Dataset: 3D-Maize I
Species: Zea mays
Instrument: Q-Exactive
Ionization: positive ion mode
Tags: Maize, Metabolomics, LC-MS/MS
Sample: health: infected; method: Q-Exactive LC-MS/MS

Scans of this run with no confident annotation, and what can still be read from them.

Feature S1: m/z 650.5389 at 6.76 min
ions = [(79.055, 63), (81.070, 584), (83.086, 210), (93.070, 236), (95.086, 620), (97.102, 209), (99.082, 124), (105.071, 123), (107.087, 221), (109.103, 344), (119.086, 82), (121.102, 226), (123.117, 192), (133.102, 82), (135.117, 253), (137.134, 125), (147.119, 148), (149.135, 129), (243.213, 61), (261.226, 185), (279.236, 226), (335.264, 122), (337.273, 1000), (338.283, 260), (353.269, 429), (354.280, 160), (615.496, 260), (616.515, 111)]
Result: Tentative composition C39H72NO6+.
Peaks:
- 79.055 C6H7+
- 81.070 C6H9+
- 83.086 C6H11+
- 93.070 C7H9+
- 95.086 C7H11+
- 97.102 C7H13+
- 119.086 C9H11+
- 121.102 C9H13+
- 123.117 C9H15+
- 133.102 C10H13+
- 135.117 C10H15+
- 337.273 C21H37O3+
- 353.269 C21H37O4+
- 354.280 C24H36NO+

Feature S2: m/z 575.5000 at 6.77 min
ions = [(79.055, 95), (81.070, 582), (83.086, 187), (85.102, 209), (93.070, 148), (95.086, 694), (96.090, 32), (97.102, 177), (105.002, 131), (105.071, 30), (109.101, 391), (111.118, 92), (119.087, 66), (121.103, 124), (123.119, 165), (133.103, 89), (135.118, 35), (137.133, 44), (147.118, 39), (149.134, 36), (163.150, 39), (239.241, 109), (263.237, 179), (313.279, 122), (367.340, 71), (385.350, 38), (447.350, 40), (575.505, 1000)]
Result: Tentative composition C37H67O4+. This spectrum alone may not be enough to confirm it. Confidence 0.51.
Peaks:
- 81.070 C6H9+
- 83.086 C6H11+
- 85.102 C6H13+
- 93.070 C7H9+
- 95.086 C7H11+
- 97.102 C7H13+
- 105.071 C8H9+
- 109.101 C8H13+
- 119.087 C9H11+
- 135.118 C10H15+
- 137.133 C10H17+
- 147.118 C11H15+
- 149.134 C11H17+
- 263.237 C18H31O+
- 575.505 C37H67O4+ precursor

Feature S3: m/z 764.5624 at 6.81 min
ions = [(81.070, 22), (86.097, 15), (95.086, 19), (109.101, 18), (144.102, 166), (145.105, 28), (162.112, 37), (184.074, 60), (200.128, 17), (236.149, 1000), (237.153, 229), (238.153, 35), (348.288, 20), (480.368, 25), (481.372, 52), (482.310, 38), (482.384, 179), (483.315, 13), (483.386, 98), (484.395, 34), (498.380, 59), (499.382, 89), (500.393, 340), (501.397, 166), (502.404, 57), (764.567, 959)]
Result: Likely the lipid HexCer 36:2;O3 (C42H79NO9, [M+Na]+). This scan alone may not settle the call. Confidence 0.72.
Peaks:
- 144.102 C7H14NO2+
- 236.149 C10H22NO5+
- 764.567 C42H79NNaO9+ precursor

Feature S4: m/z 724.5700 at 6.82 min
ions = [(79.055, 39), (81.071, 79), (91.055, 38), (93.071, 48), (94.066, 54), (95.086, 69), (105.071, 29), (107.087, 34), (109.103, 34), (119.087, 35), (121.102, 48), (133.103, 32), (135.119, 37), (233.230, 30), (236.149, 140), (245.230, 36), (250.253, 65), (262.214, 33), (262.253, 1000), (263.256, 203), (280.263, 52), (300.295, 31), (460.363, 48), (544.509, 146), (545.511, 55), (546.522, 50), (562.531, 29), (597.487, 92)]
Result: Likely the lipid HexCer 36:3;O2 (C42H77NO8, [M+H]+). Confidence 0.70.
Peaks:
- 81.071 C6H9+
- 93.071 C7H9+
- 94.066 C6H8N+
- 95.086 C7H11+
- 121.102 C9H13+
- 236.149 C10H22NO5+
- 250.253 C17H32N+
- 262.253 C18H32N+
- 280.263 C18H34NO+
- 460.363 C25H50NO6+
- 544.509 C36H66NO2+
- 597.487 C39H65O4+

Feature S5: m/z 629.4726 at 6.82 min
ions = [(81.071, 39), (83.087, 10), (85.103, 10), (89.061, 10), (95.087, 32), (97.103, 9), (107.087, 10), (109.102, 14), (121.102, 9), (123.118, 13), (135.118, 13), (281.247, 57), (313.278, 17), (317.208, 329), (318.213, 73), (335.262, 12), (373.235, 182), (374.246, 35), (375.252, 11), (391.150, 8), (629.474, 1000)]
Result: Tentative composition C37H66NaO6+.
Peaks:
- 109.102 C8H13+
- 281.247 C18H33O2+
- 317.208 C18H30NaO3+
- 373.235 C21H34NaO4+
- 629.474 C37H66NaO6+ precursor

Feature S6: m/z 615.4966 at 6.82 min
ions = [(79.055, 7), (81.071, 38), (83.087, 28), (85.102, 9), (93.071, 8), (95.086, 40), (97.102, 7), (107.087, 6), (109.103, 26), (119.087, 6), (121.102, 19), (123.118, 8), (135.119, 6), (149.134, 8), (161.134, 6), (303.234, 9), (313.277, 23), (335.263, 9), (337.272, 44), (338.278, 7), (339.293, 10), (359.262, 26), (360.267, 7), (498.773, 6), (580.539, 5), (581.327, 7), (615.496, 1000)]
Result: C37H68NaO5+; most likely C37H68O5 as [M+Na]+. No structure assigned.

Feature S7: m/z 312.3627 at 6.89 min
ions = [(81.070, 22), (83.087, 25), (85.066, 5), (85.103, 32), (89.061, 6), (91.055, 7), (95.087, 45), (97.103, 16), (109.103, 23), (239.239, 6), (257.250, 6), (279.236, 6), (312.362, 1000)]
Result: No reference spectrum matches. No confident formula. Low-mass fragments fit 89.061 C4H9O2+, 81.070 C6H9+.

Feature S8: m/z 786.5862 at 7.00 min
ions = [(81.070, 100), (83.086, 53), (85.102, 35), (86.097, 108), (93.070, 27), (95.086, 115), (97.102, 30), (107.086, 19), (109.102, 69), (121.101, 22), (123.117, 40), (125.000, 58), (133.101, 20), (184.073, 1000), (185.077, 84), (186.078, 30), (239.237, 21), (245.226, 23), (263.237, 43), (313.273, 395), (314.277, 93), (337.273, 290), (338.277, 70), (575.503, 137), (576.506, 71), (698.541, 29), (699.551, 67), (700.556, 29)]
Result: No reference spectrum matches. No confident formula. Low-mass fragments fit 109.102 C8H13+, 95.086 C7H11+, 86.097 C5H12N+, 83.086 C6H11+, 81.070 C6H9+.

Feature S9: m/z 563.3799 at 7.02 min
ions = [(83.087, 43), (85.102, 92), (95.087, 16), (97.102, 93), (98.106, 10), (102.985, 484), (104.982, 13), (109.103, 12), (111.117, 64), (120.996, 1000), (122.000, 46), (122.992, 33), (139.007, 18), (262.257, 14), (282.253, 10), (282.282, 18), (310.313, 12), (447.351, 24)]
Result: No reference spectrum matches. No confident formula. Low-mass fragments fit 111.117 C8H15+, 97.102 C7H13+, 85.102 C6H13+.

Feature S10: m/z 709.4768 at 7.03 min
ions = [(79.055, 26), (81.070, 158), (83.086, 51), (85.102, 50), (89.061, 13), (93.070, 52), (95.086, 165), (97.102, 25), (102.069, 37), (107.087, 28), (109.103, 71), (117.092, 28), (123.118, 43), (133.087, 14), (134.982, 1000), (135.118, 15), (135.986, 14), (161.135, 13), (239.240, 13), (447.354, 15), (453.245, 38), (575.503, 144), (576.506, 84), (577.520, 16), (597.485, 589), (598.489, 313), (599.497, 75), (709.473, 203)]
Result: Tentatively CCCCCC=CCC=CCCCCCCCCCC(=O)OC(COC(=O)CCCCCCCCCCCCC)COP(=O)(O)OC or a related isomer (C38H71O8P, [M+Na]+). Class: Glycerophospholipids. Confidence 0.52.
Peaks:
- 81.070 C6H9+
- 83.086 C6H11+
- 85.102 C6H13+
- 93.070 C7H9+
- 95.086 C7H11+
- 134.982 CH5NaO4P+
- 709.473 C38H71NaO8P+ precursor
Possible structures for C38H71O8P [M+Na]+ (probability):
- CCCCCC=CCC=CCCCCCCCC(=O)OC(COC(=O)CCCCCCCCCCCCCCC)COP(=O)(O)OC, p=0.21
- CCCC=CCC=CCCCCCCCC(=O)OC(COC(=O)CCCCCCCCCCCCCCCCC)COP(=O)(O)OC, p=0.04
- CCCCCC=CCC=CCCCCCCCCCC(=O)OC(COC(=O)CCCCCCCCCCCCC)COP(=O)(O)OC, p=0.03
- CCCCCCC=CCC=CCCCCCCCC(=O)OC(COC(=O)CCCCCCCCCCCCCC)COP(=O)(O)OC, p=0.03
- none of these, p=0.69

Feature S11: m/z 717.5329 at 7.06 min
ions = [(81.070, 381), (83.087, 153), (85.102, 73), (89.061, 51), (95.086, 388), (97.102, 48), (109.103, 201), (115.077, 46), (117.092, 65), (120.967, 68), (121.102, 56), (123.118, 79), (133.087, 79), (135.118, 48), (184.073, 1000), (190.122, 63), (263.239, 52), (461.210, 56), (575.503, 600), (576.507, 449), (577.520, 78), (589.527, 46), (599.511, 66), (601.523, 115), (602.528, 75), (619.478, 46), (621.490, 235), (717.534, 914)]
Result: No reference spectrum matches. Formula candidates: C42H74N2O5P+, score 0.13. Low-mass fragments fit 133.087 C6H13O3+, 121.102 C9H13+, 95.086 C7H11+, 85.102 C6H13+, 81.070 C6H9+.

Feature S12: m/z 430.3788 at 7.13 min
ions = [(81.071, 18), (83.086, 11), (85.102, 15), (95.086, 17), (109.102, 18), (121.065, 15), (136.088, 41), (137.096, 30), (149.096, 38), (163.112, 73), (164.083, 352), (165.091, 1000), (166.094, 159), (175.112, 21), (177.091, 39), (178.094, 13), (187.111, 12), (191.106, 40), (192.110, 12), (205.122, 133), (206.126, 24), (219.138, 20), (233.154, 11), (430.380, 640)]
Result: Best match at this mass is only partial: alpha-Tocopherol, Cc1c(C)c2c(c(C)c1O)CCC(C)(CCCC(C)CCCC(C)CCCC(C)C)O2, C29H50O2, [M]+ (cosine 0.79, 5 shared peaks). No confident formula.

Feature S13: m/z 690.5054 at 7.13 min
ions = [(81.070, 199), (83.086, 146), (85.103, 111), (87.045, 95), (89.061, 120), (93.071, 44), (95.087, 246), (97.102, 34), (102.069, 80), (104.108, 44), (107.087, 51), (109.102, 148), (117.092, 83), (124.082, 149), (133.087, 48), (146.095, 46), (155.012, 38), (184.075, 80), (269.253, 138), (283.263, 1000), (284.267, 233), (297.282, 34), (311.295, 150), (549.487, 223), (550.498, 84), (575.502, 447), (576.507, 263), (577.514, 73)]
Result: Ion formula C37H73NO8P+; adduct and structure open. Class: Glycerophospholipids. This scan alone may not settle the call. Confidence 0.94.
Peaks:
- 81.070 C6H9+
- 83.086 C6H11+
- 87.045 C4H7O2+
- 107.087 C8H11+
- 109.102 C8H13+
- 184.075 C12H10NO+
- 283.263 C18H35O2+
- 311.295 C20H39O2+
- 549.487 C35H65O4+
- 550.498 C31H69NO4P+

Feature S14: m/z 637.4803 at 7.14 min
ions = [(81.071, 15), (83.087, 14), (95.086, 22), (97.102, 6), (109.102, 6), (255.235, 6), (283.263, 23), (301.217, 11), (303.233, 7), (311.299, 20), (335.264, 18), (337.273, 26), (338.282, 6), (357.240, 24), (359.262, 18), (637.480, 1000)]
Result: C39H66NaO5+; most likely C39H66O5 as [M+Na]+. No structure assigned. This scan alone may not settle the call. Confidence 0.71.
Peaks:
- 83.087 C6H11+
- 95.086 C7H11+
- 97.102 C7H13+
- 109.102 C8H13+
- 283.263 C18H35O2+
- 301.217 C20H29O2+
- 303.233 C20H31O2+
- 357.240 C21H34NaO3+
- 637.480 C39H66NaO5+ precursor

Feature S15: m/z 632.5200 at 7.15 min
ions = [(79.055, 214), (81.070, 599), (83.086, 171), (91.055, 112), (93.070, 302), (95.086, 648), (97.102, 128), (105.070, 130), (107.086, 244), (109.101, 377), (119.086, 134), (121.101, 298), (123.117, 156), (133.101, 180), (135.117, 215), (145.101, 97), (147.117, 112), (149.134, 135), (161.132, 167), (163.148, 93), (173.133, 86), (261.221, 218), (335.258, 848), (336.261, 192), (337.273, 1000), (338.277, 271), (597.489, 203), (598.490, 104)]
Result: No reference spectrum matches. No confident formula. Low-mass fragments fit 173.133 C13H17+, 163.148 C12H19+, 161.132 C12H17+, 147.117 C11H15+, 145.101 C11H13+, 135.117 C10H15+, 133.101 C10H13+, 123.117 C9H15+, 121.101 C9H13+, 119.086 C9H11+, 109.101 C8H13+, 107.086 C8H11+, 105.070 C8H9+, 97.102 C7H13+, 95.086 C7H11+, 93.070 C7H9+, 91.055 C7H7+, 83.086 C6H11+, 81.070 C6H9+, 79.055 C6H7+.

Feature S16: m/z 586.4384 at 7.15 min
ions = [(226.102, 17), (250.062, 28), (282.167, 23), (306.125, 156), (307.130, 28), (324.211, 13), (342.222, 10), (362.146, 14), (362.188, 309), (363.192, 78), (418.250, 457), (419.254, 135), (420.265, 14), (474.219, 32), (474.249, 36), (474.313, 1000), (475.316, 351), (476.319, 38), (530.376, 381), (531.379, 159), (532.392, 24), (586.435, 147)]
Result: C36H61NO3P+; most likely C36H60NO3P as [M+H]+. No structure assigned. Class: Benzene and substituted derivatives. Confidence 0.83.
Peaks:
- 306.125 C16H21NO3P+
- 362.188 C20H29NO3P+
- 418.250 C24H37NO3P+
- 474.313 C28H45NO3P+
- 530.376 C32H53NO3P+ (C4H8 lost)
- 586.435 C36H61NO3P+ precursor
Possible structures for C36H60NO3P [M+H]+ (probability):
- CCCCN(CCCC)P(=O)(Oc1ccc(C(C)(C)C)cc1C(C)(C)C)Oc1ccc(C(C)(C)C)cc1C(C)(C)C (in silico), p=0.11
- CC(C)(C)c1cc(C(C)(C)C)c(OP(N)(=O)Oc2c(C(C)(C)C)cc(C(C)(C)C)cc2C(C)(C)C)c(C(C)(C)C)c1 (in silico), p=0.03
- none of these, p=0.86

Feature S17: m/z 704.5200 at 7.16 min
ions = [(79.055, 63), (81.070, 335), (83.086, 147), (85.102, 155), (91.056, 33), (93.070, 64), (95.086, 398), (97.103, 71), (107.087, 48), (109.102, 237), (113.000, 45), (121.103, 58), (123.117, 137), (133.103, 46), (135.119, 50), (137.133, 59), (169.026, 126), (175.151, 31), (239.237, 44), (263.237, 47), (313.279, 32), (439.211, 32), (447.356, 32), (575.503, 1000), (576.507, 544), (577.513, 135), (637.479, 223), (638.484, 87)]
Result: Tentatively CCCCC=CCC=CCCCCCCCC(=O)OC(COC(=O)CCCCCCCCCCCCCCCC)COP(=O)(O)OC or a related isomer (C38H71O8P, [M+NH4]+). Class: Glycerophospholipids. Confidence 0.52.
Peaks:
- 79.055 C6H7+
- 81.070 C6H9+
- 83.086 C6H11+
- 85.102 C6H13+
- 93.070 C7H9+
- 95.086 C7H11+
- 109.102 C8H13+
- 113.000 CH6O4P+
- 123.117 C9H15+
- 137.133 C10H17+
- 169.026 C4H10O5P+
- 239.237 C16H31O+
- 263.237 C18H31O+
- 575.503 C37H67O4+
- 637.479 C34H70O8P+ (C4H5N lost)
Possible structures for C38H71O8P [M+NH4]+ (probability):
- CCCCCC=CCC=CCCCCCCCC(=O)OC(COC(=O)CCCCCCCCCCCCCCC)COP(=O)(O)OC, p=0.30
- CCCCC=CCC=CCCCCCCCC(=O)OC(COC(=O)CCCCCCCCCCCCCCCC)COP(=O)(O)OC, p=0.04
- none of these, p=0.66

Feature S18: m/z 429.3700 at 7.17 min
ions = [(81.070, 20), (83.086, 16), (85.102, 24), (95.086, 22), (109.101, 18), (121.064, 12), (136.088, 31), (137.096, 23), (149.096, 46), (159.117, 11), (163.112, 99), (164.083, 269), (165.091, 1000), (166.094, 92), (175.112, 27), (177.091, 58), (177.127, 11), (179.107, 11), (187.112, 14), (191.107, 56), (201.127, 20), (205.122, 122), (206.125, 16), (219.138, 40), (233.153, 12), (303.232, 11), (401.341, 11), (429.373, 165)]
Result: C29H49O2+; most likely C29H48O2 as [M+H]+. No structure assigned. Class: Prenol lipids. Confidence 0.74.
Peaks:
- 149.096 C10H13O+
- 163.112 C11H15O+
- 164.083 C10H12O2+•
- 165.091 C10H13O2+
- 177.091 C11H13O2+
- 191.107 C12H15O2+
- 205.122 C13H17O2+
- 219.138 C14H19O2+
- 429.373 C29H49O2+ precursor
Possible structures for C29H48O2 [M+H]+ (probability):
- C=C(C)CCCC(C)CCCC(C)CCCC1(C)CCc2c(C)c(O)c(C)c(C)c2O1, p=0.30
- C=C(C)C(CCC(C)CCCC(C)C)CCC1(C)CCc2c(C)c(O)c(C)c(C)c2O1, p=0.03
- none of these, p=0.67

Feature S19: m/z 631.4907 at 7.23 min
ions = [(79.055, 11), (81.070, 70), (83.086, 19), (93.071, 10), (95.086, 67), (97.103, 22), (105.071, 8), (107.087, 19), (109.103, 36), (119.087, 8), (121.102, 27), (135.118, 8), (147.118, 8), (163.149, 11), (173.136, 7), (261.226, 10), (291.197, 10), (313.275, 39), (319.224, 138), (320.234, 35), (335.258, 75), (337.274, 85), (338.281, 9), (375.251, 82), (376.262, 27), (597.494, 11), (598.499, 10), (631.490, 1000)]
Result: Tentative composition C37H68NaO6+.
Peaks:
- 79.055 C6H7+
- 81.070 C6H9+
- 83.086 C6H11+
- 93.071 C7H9+
- 95.086 C7H11+
- 107.087 C8H11+
- 119.087 C9H11+
- 121.102 C9H13+
- 135.118 C10H15+
- 147.118 C11H15+
- 163.149 C12H19+
- 291.197 C18H27O3+
- 313.275 C19H37O3+
- 319.224 C18H32NaO3+
- 375.251 C21H36NaO4+
- 631.490 C37H68NaO6+ precursor
